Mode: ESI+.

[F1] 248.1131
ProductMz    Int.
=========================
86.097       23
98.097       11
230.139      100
C10H18NO6+; most likely C10H17NO6 as [M+H]+. No structure assigned. Some main peaks are unassigned, so the spectrum may be mixed. Elutes at 4.2 min.

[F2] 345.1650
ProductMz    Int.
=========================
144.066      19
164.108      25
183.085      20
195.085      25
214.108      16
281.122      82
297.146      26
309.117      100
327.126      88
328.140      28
Neutral losses: NH3 to 328.140. By mass alone: 164.108 C10H14NO+, 144.066 C6H10NO3+. Elutes at 4.2 min.

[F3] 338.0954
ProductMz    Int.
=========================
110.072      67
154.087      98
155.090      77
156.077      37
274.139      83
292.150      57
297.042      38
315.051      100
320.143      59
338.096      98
Ion formula probably C12H17N3NaO7+. Another ion of the same compound would help confirm this. Elutes at 4.2 min.

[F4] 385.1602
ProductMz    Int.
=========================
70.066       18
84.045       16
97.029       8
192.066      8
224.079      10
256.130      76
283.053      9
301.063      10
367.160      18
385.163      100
By mass alone: 97.029 C5H5O2+, 84.045 C4H6NO+, 70.066 C4H8N+. Often a marker: 84.045 (glutamate or glutamine fragment), 70.066 (proline immonium); isomers are possible. Elutes at 4.2 min.

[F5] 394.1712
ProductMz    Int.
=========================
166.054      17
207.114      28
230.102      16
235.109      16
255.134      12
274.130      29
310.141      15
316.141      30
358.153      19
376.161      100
Neutral losses: H2O to 376.161. Elutes at 4.2 min.

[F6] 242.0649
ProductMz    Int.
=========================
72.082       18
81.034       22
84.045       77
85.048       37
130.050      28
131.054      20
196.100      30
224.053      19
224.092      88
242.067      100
By mass alone: 130.050 C5H8NO3+, 84.045 C4H6NO+, 81.034 C5H5O+, 72.082 C4H10N+. Often a marker: 84.045 (glutamate or glutamine fragment); isomers are possible. Elutes at 4.2 min.

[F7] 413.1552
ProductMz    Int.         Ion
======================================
70.066       8            C4H8N+
110.072      6
117.055      10           C5H9O3+
156.078      6
162.077      50           C6H12NO4+
216.066      11           C12H10NO3+ loss of C6H15NO6
269.113      5            C12H17N2O5+ loss of C6H8O4
306.119      20           C12H20NO8+ loss of C6H5NO
395.149      15
413.157      100          C18H25N2O9+ precursor
Ion formula probably C18H25N2O9+. Another ion of the same compound would help confirm this. Estimated probability 0.61. Elutes at 4.2 min.

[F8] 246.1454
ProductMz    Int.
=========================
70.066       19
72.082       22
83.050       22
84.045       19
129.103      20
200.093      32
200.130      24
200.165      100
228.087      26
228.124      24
By mass alone: 129.103 C6H13N2O+, 84.045 C4H6NO+, 83.050 C5H7O+, 72.082 C4H10N+, 70.066 C4H8N+. Often a marker: 84.045 (glutamate or glutamine fragment), 70.066 (proline immonium); isomers are possible. Elutes at 4.2 min.

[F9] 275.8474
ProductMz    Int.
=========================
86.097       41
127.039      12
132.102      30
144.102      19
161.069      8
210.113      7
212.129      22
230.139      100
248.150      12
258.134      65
Unassigned. Elutes at 4.3 min.

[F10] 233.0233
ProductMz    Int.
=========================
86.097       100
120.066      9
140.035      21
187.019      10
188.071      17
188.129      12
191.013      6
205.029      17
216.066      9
Neutral losses: CO to 205.029. By mass alone: 140.035 C6H6NO3+. Elutes at 4.3 min.

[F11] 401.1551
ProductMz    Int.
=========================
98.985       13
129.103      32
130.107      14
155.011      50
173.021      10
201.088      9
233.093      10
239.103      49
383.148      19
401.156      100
Neutral losses: C6H10O5 to 239.103. By mass alone: 129.103 C6H13N2O+. Elutes at 4.3 min.

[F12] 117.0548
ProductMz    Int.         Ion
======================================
57.034       100          C3H5O+ loss of C2H4O2
61.029       18           C2H5O2+ loss of C3H4O
72.082       20
117.055      32           C5H9O3+ precursor
C5H9O3+; most likely C5H8O3 as [M+H]+. No structure assigned. Estimated probability 0.75. Elutes at 4.3 min.

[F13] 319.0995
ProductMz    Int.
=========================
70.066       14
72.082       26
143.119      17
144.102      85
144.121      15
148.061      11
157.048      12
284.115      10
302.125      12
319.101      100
Neutral losses: C6H10O5 to 157.048. By mass alone: 72.082 C4H10N+, 70.066 C4H8N+. Often a marker: 70.066 (proline immonium); isomers are possible. Elutes at 4.3 min.

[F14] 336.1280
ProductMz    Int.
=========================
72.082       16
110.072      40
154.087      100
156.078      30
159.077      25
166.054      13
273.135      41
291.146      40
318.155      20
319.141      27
By mass alone: 159.077 C6H11N2O3+, 156.078 C6H10N3O2+, 154.087 C8H12NO2+, 110.072 C5H8N3+, 72.082 C4H10N+. Often a marker: 110.072 (histidine immonium); isomers are possible. Elutes at 4.3 min.

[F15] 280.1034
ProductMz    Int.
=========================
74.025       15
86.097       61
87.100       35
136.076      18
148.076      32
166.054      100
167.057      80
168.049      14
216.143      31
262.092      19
Ranked ion formulas (unconfirmed): C11H22NO3S2+ (score 0.84, explains 72%). Top candidate: [M+H]+ of C11H21NO3S2. If C11H22NO3S2+: main product ions: 216.143 C11H22NOS+, 168.049 C8H10NOS+, 167.057 C6H15OS2+, 166.054 C5H12NO3S+, 148.076 C9H10NO+, 136.076 C8H10NO+, 86.097 C5H12N+, 74.025 C2H4NO2+. Elutes at 4.3 min.

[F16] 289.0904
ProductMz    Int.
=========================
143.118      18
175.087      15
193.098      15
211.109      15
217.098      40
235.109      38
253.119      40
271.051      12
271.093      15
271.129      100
No confident match or formula. Elutes at 4.3 min.

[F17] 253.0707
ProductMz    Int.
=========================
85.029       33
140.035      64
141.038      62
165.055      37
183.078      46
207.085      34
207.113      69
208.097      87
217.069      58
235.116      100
By mass alone: 85.029 C4H5O2+. Elutes at 4.3 min.

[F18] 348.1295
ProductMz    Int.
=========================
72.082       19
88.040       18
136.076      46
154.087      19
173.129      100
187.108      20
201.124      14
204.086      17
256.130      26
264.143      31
By mass alone: 173.129 C8H17N2O2+, 154.087 C8H12NO2+, 136.076 C8H10NO+, 88.040 C3H6NO2+, 72.082 C4H10N+. Often a marker: 136.076 (tyrosine immonium); isomers are possible. Elutes at 4.3 min.

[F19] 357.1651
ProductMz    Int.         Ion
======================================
70.066       19           C4H8N+
84.045       15           C4H6NO+
88.076       13           C4H10NO+
126.055      16           C6H8NO2+
130.050      14           C5H8NO3+
204.123      17           C9H18NO4+ loss of C7H7NO3
339.116      23
339.163      20
340.071      17
357.168      100          C16H25N2O7+ precursor
Ion formula probably C16H25N2O7+. Estimated probability 0.53. Elutes at 4.3 min.

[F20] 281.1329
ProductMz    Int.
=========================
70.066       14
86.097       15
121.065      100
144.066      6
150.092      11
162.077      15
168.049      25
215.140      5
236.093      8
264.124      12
By mass alone: 150.092 C9H12NO+, 121.065 C8H9O+, 86.097 C5H12N+, 70.066 C4H8N+. Often a marker: 86.097 (leucine or isoleucine immonium); isomers are possible. Elutes at 4.3 min.

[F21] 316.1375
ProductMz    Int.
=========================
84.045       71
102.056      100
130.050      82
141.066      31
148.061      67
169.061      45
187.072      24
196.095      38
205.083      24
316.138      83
Ranked ion formulas (unconfirmed): C8H23N5O6P+ (score 0.41, explains 88%). By mass alone: 169.061 C7H9N2O3+, 141.066 C6H9N2O2+, 130.050 C5H8NO3+, 102.056 C4H8NO2+, 84.045 C4H6NO+. Often a marker: 84.045 (glutamate or glutamine fragment); isomers are possible. Elutes at 4.3 min.

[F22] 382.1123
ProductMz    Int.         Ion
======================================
86.097       10           C5H12N+
96.045       8            C5H6NO+
214.108      8            C10H16NO4+ loss of C5H5NaO5
232.119      11           C10H18NO5+ loss of C5H3NaO4
297.145      11
298.149      21
322.093      8            C15H16NO7+ loss of H5NaO2
346.169      8
364.103      22           C15H19NNaO8+ loss of H2O
382.113      100          C15H21NNaO9+ precursor
Ion formula probably C15H21NNaO9+. Estimated probability 0.66. Elutes at 4.3 min.

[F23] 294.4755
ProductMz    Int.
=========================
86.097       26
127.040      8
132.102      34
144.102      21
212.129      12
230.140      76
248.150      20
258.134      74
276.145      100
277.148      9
By mass alone: 86.097 C5H12N+. Often a marker: 86.097 (leucine or isoleucine immonium); isomers are possible. Elutes at 4.3 min.

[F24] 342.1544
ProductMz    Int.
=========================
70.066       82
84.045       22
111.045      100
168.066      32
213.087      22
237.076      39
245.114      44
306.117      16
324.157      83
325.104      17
By mass alone: 168.066 C8H10NO3+, 111.045 C6H7O2+, 84.045 C4H6NO+, 70.066 C4H8N+. Often a marker: 84.045 (glutamate or glutamine fragment), 70.066 (proline immonium); isomers are possible. Elutes at 4.3 min.

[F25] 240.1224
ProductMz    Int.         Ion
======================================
84.045       21           C4H6NO+ loss of C8H12O3
119.050      6            C8H7O+ loss of C4H11NO3
123.045      15           C7H7O2+ loss of C5H11NO2
129.066      7
147.044      10           C9H7O2+ loss of C3H11NO2
148.076      23           C9H10NO+ loss of C3H8O3
165.055      31           C9H9O3+ loss of C3H9NO
194.082      100          C10H12NO3+ loss of C2H6O
194.117      4
240.124      8            C12H18NO4+ precursor
Tentatively 3-(4-hydroxyphenyl)-2-(2-hydroxypropylamino)propanoic acid, CC(O)CNC(Cc1ccc(O)cc1)C(=O)O or a related isomer (C12H17NO4, [M+H]+). Estimated probability 0.69. Elutes at 4.3 min.
Ranked candidates for C12H17NO4 [M+H]+: 3-(4-hydroxyphenyl)-2-(2-hydroxypropylamino)propanoic acid, CC(O)CNC(Cc1ccc(O)cc1)C(=O)O, p=0.26; CC(CO)NC(Cc1ccc(O)cc1)C(=O)O, p=0.21; 3-(4-hydroxyphenyl)-2-(3-hydroxypropylamino)propanoic acid, O=C(O)C(Cc1ccc(O)cc1)NCCCO, p=0.06; something else, p=0.47

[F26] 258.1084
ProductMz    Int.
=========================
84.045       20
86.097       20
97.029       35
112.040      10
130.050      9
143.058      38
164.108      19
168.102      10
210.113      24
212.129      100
Ion formula probably C10H16N3O5+. Elutes at 4.3 min.

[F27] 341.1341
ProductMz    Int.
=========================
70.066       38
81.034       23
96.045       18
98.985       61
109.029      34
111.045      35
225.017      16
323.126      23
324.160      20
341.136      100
Neutral losses: H2O to 323.126. By mass alone: 111.045 C6H7O2+, 109.029 C6H5O2+, 96.045 C5H6NO+, 81.034 C5H5O+, 70.066 C4H8N+. Often a marker: 70.066 (proline immonium); isomers are possible. Elutes at 4.3 min.

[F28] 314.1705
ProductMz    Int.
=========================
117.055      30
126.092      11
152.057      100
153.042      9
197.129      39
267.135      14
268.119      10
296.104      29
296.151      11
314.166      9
Ion formula probably C14H24N3O5+. Another ion of the same compound would help confirm this. Elutes at 4.3 min.

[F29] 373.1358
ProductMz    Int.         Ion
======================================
70.066       60           C4H8N+
84.045       100          C4H6NO+
102.056      60           C4H8NO2+
130.051      50           C5H8NO3+
134.046      54           C4H8NO4+
161.060      57           C10H9O2+
241.083      43           C10H13N2O5+ loss of C4H8N2O3
283.131      60           C13H19N2O5+ loss of CH2N2O3
309.110      45
355.155      93
Ion formula probably C14H21N4O8+. Estimated probability 0.86. Elutes at 4.3 min.

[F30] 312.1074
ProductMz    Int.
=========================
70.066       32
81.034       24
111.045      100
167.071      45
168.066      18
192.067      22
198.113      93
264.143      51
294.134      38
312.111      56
By mass alone: 168.066 C8H10NO3+, 167.071 C9H11O3+, 111.045 C6H7O2+, 81.034 C5H5O+, 70.066 C4H8N+. Often a marker: 70.066 (proline immonium); isomers are possible. Elutes at 4.3 min.

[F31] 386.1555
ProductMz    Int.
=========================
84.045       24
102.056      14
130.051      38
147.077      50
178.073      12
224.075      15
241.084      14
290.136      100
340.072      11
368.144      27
Ranked ion formulas (unconfirmed): C16H24N3O8+ (score 0.82, explains 73%). Top candidate: [M+H]+ of C16H23N3O8. If C16H24N3O8+: fragment formulas: 290.136 C11H20N3O6+, 241.084 C10H13N2O5+, 178.073 C6H12NO5+, 147.077 C5H11N2O3+, 130.051 C5H8NO3+, 102.056 C4H8NO2+, 84.045 C4H6NO+. Elutes at 4.3 min.

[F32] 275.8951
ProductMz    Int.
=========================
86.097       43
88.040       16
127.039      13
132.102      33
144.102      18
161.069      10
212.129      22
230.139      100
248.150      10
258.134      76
Unassigned. Elutes at 4.3 min.

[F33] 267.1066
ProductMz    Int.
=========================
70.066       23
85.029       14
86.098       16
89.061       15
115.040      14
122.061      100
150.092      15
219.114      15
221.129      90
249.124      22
By mass alone: 89.061 C4H9O2+, 85.029 C4H5O2+, 70.066 C4H8N+. Often a marker: 89.061 (polyethylene glycol unit), 70.066 (proline immonium); isomers are possible. Elutes at 4.3 min.

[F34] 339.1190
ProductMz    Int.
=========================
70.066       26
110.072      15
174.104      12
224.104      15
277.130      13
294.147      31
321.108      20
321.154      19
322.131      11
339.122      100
By mass alone: 110.072 C5H8N3+, 70.066 C4H8N+. Often a marker: 110.072 (histidine immonium), 70.066 (proline immonium); isomers are possible. Elutes at 4.3 min.

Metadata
Source given for the study: cereal vinegar sediment (food)
MS platform: Q Exactive HF-X
Preparation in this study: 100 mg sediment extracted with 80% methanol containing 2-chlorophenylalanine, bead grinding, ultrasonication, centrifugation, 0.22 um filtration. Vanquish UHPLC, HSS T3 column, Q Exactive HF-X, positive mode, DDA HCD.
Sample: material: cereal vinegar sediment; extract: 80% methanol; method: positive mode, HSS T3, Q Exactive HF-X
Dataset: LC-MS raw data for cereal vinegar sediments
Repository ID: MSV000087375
